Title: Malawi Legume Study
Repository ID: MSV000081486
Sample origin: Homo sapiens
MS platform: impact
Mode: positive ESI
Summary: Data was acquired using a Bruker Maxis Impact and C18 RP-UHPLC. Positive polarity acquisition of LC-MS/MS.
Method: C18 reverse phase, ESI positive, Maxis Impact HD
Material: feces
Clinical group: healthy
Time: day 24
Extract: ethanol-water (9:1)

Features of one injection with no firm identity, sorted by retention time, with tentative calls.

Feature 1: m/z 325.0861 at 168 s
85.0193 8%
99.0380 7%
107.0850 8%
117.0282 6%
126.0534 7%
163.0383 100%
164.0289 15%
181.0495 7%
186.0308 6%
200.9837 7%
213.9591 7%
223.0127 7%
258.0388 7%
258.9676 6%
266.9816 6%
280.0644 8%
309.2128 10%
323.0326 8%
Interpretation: By mass alone: 107.0850 C8H11+. Tentative formulas, best first: C14H17N2O5S+, score 0.31.

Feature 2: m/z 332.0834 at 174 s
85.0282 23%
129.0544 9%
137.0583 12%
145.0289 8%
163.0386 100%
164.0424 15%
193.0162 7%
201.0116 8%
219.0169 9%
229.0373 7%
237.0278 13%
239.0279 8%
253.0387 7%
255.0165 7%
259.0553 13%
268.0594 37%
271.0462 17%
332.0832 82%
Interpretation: By mass alone: 85.0282 C4H5O2+.

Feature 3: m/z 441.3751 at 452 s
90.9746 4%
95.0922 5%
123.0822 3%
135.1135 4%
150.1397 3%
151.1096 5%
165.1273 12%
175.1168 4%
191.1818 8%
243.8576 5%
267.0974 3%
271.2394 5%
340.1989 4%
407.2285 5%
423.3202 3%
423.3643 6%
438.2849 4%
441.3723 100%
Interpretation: Tentative composition C30H49O2+.
